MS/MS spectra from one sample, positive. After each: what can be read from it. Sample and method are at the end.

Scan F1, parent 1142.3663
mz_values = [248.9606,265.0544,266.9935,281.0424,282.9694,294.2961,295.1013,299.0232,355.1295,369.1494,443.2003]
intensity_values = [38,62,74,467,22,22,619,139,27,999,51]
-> Likely siloxane background ion. This scan alone may not settle the call. Elutes at 69.3 min.

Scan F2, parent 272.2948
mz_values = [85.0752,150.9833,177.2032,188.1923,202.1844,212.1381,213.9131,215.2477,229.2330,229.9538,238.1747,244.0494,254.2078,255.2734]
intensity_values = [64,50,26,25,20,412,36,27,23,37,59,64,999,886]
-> Tentative composition C17H38NO+. This scan alone may not settle the call. Much of the strong signal is not assigned to this ion. Elutes at 68.6 min.

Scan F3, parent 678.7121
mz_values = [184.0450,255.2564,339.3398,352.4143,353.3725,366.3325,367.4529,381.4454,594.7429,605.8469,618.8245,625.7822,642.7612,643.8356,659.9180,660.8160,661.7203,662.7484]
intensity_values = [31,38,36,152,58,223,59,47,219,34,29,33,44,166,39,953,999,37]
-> Likely inorganic or metal-containing ion. This scan alone may not settle the call. Elutes at 68.5 min.

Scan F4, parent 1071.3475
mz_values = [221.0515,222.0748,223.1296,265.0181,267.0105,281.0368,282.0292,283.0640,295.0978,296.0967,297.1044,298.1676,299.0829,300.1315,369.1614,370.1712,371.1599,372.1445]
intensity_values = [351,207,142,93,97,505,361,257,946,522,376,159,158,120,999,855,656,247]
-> Likely siloxane background ion. This scan alone may not settle the call. Elutes at 68.7 min.

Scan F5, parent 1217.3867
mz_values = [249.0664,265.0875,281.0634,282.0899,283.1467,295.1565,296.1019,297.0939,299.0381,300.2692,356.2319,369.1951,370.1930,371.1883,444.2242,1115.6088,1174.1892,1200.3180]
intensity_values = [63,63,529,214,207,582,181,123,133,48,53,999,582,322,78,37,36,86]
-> Likely siloxane background ion. This scan alone may not settle the call. Elutes at 69.8 min.

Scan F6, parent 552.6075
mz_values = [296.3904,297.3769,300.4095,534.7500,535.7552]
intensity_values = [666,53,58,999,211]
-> Tentative composition C37H78NO+. This scan alone may not settle the call. Elutes at 69.9 min.

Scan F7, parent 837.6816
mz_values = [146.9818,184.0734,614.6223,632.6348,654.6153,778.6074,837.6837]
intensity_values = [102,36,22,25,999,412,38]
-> Probably SM 42:1;O2, C47H95N2O6P, as [M+Na]+. Elutes at 69.7 min.
Assigned peaks: m/z 146.9818 C2H5NaO4P+; m/z 654.6153 C42H81NNaO2+; m/z 778.6074 C44H86NNaO6P+ loss of C3H9N; m/z 837.6837 C47H95N2NaO6P+ precursor

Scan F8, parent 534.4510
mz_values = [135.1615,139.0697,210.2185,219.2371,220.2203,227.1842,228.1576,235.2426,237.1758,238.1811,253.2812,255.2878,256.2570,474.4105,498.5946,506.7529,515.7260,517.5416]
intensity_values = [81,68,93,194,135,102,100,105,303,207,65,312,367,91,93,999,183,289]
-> Tentative composition C33H60NO4+. This scan alone may not settle the call. Elutes at 68.6 min.

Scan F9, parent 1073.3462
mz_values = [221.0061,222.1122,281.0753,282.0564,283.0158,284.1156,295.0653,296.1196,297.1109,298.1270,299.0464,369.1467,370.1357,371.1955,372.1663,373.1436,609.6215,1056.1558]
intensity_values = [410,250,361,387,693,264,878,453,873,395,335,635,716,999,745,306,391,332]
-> Likely siloxane background ion. This scan alone may not settle the call. Elutes at 68.8 min.

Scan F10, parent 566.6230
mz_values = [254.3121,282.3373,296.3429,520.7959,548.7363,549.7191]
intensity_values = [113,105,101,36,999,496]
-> Ion formula C38H80NO+; adduct and structure open. This scan alone may not settle the call. Elutes at 70.2 min.

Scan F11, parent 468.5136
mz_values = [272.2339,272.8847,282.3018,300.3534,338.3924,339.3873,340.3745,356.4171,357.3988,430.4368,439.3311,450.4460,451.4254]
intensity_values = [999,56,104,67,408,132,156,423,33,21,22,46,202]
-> Tentative composition C31H66NO+. This scan alone may not settle the call. Much of the strong signal is not assigned to this ion. Elutes at 70.1 min.

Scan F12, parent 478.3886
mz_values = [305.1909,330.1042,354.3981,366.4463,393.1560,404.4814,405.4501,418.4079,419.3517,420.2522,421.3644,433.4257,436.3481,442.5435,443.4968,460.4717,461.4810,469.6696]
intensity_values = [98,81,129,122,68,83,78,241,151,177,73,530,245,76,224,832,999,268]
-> Tentative composition C29H52NO4+. Much of the strong signal is not assigned to this ion. Elutes at 69.3 min.

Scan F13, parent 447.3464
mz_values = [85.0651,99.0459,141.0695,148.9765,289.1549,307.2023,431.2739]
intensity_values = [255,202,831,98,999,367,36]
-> Fragments with one fitting formula: 141.0695 C11H9+, 85.0651 C5H9O+. No formula scored well. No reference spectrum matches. Elutes at 69.9 min.

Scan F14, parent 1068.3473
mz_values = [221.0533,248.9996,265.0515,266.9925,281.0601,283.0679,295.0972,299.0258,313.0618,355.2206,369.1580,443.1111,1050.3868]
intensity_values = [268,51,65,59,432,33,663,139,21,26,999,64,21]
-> Likely siloxane background ion. This scan alone may not settle the call. Elutes at 68.7 min.

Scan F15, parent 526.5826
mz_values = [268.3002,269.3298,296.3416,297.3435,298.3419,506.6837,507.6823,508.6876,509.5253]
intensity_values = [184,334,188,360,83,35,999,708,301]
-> Likely inorganic or metal-containing ion. This scan alone may not settle the call. Elutes at 68.5 min.

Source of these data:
Organism or sample type: Homo sapiens
Mass spectrometer: LTQ Orbitrap Velos
Treatment: icMERS-CoV infection
Time: 12 h
Material: primary lung fibroblasts
Method: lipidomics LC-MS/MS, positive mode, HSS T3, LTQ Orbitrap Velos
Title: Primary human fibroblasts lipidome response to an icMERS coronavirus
